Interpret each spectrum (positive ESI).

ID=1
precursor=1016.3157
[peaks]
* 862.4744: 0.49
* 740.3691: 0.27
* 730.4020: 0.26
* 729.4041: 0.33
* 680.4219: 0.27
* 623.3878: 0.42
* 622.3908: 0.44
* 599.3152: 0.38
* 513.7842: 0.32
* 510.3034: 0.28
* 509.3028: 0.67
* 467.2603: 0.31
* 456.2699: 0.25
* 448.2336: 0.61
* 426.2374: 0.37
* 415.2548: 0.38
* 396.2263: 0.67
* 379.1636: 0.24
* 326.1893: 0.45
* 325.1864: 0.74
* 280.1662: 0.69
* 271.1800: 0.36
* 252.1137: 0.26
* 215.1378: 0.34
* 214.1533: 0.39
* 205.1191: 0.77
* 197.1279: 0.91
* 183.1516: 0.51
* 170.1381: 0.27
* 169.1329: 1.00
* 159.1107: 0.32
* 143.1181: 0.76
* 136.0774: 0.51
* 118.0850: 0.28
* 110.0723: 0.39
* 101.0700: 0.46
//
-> Small ions: 118.0850 C5H12NO2+, 101.0700 C4H9N2O+. RT 4.5 min.

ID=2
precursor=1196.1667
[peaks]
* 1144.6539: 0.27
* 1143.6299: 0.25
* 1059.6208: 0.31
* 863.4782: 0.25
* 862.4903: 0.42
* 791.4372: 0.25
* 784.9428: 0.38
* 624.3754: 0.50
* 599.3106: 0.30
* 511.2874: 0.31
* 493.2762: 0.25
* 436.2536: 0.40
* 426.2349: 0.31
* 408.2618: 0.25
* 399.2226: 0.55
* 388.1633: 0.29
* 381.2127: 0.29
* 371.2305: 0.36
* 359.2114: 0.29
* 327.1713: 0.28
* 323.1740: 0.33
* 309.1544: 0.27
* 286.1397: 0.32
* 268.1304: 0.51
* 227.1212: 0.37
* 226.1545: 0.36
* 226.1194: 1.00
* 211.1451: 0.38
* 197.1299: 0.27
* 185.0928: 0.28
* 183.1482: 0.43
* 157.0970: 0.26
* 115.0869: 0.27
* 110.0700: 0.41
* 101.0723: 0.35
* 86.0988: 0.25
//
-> Small ions: 115.0869 C5H11N2O+, 101.0723 C4H9N2O+. RT 5.1 min.

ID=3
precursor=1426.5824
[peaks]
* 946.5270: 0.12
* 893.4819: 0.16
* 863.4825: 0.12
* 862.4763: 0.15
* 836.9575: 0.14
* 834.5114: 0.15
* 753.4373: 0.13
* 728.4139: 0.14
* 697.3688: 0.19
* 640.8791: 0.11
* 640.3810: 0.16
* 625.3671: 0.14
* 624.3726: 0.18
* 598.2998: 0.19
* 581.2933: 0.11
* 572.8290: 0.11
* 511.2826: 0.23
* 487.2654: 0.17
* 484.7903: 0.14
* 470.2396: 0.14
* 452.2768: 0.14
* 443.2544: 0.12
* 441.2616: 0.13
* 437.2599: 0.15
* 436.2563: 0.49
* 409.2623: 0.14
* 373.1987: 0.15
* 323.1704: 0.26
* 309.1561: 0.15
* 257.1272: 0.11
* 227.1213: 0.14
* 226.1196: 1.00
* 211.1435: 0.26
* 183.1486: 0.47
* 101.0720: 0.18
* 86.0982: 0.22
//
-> Small ions: 101.0720 C4H9N2O+, 86.0982 C5H12N+. Often a marker: 86.0982 (leucine or isoleucine immonium); isomers are possible. RT 5.0 min.

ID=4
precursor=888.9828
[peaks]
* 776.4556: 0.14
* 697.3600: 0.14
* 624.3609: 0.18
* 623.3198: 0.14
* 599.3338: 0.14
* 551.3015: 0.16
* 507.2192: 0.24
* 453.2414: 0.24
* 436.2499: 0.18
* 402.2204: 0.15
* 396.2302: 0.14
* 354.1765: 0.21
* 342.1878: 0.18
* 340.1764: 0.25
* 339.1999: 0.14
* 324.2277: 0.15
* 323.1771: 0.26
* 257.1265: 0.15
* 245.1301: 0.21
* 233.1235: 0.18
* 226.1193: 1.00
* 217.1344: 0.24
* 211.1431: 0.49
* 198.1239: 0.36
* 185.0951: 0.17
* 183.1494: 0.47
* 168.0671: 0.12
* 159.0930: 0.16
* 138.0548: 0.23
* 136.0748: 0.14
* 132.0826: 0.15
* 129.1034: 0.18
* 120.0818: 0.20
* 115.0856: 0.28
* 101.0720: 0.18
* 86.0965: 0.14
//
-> Small ions: 120.0818 C8H10N+, 115.0856 C5H11N2O+, 101.0720 C4H9N2O+, 86.0965 C5H12N+. Often a marker: 120.0818 (phenylalanine immonium); isomers are possible. RT 5.0 min.

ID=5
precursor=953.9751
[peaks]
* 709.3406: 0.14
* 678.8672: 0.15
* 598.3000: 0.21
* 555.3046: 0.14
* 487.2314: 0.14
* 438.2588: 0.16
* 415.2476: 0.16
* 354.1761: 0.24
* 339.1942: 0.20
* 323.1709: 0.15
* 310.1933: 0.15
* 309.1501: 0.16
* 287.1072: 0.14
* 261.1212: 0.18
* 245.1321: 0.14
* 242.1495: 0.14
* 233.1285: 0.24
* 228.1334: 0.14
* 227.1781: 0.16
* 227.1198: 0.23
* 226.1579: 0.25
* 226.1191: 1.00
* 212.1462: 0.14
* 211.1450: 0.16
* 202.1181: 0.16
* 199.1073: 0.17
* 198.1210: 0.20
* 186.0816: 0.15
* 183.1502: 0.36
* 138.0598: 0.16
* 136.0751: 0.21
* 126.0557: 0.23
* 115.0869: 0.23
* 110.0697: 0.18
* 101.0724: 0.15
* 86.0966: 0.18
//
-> Small ions: 115.0869 C5H11N2O+, 101.0724 C4H9N2O+, 86.0966 C5H12N+. Often a marker: 86.0966 (leucine or isoleucine immonium); isomers are possible. RT 4.9 min.

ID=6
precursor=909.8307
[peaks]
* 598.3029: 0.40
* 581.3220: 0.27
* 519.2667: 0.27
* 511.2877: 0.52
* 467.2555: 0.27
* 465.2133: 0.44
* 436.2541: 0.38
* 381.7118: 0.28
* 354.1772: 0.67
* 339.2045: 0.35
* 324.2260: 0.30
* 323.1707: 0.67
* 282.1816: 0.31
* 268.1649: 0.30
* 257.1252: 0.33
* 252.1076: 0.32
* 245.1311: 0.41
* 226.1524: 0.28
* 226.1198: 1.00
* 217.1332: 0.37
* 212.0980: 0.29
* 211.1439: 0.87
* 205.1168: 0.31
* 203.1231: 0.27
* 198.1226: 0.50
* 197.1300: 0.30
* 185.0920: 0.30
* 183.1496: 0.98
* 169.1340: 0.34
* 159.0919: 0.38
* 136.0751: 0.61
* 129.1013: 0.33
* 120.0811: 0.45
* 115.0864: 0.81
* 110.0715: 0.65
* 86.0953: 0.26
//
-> Small ions: 115.0864 C5H11N2O+, 86.0953 C5H12N+. Often a marker: 86.0953 (leucine or isoleucine immonium); isomers are possible. RT 5.1 min.

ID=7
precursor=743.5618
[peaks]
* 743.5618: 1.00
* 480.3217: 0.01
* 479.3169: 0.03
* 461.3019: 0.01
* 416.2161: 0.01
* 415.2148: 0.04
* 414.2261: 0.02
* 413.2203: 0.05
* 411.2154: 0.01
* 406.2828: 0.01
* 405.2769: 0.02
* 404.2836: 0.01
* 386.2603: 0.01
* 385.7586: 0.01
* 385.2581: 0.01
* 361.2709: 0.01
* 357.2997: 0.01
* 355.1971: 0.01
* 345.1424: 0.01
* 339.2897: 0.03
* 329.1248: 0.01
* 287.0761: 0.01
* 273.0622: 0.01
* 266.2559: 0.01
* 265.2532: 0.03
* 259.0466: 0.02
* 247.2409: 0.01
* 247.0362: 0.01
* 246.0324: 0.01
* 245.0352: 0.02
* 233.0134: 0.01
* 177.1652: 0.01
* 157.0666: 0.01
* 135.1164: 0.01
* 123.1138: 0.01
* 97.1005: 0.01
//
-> Tentative composition C47H76NaO5+. RT 8.3 min.
Annotated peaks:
743.5618 = precursor
357.2997 = C21H41O4+
247.0362 = C14H8NaO3+
177.1652 = C13H21+
157.0666 = C11H9O+
135.1164 = C10H15+
97.1005 = C7H13+

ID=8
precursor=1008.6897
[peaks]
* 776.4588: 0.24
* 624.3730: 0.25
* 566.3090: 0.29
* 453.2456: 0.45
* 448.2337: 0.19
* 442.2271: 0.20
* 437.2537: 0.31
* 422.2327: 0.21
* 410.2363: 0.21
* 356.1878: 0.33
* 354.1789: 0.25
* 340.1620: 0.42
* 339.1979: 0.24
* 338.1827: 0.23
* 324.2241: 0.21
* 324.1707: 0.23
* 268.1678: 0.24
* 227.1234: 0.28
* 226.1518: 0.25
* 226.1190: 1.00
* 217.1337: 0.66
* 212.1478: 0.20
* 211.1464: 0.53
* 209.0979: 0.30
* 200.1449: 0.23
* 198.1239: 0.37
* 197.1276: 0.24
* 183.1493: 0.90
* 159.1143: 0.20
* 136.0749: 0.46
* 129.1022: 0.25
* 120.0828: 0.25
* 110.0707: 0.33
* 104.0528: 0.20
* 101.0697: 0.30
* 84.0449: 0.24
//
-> Small ions: 101.0697 C4H9N2O+, 84.0449 C4H6NO+. Often a marker: 84.0449 (glutamate or glutamine fragment); isomers are possible. RT 5.1 min.

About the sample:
Source: Homo sapiens
MS platform: maXis
Material: breast milk
Method: RPLC positive mode, maXis impact HD
Project: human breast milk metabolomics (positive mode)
